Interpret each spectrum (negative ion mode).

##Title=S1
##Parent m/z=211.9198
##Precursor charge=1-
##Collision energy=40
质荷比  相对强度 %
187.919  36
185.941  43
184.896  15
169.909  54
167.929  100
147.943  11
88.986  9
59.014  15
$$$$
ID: Reads as inorganic or metal-containing ion. (p = 0.80). RT 491 s.

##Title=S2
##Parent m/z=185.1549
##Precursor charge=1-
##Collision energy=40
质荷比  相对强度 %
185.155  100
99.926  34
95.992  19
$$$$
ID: Ion formula probably C11H21O2-. This scan alone may not settle the call. The spectrum may be mixed. RT 491 s.

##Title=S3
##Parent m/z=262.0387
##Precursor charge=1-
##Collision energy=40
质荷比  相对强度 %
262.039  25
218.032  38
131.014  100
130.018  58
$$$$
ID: Reads as metal adduct ion. (p = 0.60). RT 491 s.

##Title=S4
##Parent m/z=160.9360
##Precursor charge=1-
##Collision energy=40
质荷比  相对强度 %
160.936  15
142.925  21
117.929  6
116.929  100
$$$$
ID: Reads as inorganic or metal-containing ion. (p = 0.80). RT 492 s.

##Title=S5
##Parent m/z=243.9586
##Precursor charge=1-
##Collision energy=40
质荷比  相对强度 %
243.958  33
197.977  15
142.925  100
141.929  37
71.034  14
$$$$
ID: Reads as inorganic or metal-containing ion. (p = 0.65). RT 493 s.

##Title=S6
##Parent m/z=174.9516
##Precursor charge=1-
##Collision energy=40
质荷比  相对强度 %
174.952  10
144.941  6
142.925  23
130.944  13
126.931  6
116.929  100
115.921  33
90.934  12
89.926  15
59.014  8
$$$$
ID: Reads as inorganic or metal-containing ion. (p = 0.80) The spectrum may be mixed. RT 494 s.

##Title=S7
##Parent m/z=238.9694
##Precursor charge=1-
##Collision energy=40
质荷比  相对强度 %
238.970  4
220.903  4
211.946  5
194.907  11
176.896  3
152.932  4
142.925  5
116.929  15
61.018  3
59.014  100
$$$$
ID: Ranked ion formulas (unconfirmed): C6H7O6S2-, score 0.66. Top candidate: [M-H]- of C6H8O6S2. RT 495 s.

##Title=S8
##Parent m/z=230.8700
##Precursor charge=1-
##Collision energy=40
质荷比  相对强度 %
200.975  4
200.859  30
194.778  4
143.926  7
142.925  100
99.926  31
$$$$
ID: Reads as inorganic or metal-containing ion. (p = 0.80). RT 496 s.

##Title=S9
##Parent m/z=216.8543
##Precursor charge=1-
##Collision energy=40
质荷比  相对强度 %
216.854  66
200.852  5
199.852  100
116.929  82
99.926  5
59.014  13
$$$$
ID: Reads as inorganic or metal-containing ion. (p = 0.80). RT 497 s.

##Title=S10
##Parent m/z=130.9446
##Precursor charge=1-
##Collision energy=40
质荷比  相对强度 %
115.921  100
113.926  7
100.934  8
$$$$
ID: Reads as inorganic or metal-containing ion. (p = 0.80). RT 497 s.

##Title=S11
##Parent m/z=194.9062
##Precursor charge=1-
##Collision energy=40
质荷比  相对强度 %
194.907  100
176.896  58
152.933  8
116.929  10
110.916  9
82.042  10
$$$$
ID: Reads as inorganic or metal-containing ion. (p = 0.65). RT 498 s.

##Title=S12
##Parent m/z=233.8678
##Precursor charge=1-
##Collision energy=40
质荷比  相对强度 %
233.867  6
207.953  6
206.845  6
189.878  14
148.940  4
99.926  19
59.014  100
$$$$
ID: Reads as inorganic or metal-containing ion. (p = 0.80). RT 498 s.

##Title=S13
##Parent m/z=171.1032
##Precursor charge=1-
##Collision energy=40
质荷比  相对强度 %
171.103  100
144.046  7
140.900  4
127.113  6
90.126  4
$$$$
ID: Losses from the precursor: CO2 to 127.113. Composition C9H15O3-; not identified further. RT 501 s.

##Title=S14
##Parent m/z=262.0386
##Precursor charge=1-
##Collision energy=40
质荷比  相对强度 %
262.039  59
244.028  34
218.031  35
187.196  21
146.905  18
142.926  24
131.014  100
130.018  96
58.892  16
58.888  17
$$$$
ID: Reads as metal adduct ion. (p = 0.60). RT 502 s.

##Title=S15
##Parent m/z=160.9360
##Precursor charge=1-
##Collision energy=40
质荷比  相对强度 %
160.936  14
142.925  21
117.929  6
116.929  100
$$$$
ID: Reads as inorganic or metal-containing ion. (p = 0.80). RT 502 s.

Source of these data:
Organism or sample type: Mus musculus
MS platform: Thermo Q Exactive HF hybrid Orbitrap
Preparation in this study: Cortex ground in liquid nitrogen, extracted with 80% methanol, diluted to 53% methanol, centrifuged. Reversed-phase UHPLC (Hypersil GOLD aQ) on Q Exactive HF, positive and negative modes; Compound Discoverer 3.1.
Material: anterior cingulate cortex
Genotype: FMR1 knockout
Sample metadata: sample source: Anterior Cingulate Cortex; treatment: KO; chromatography: Reversed phase; Thermo Hypersil GOLD aQ (100 x 2.1mm,1.9um)
Dataset: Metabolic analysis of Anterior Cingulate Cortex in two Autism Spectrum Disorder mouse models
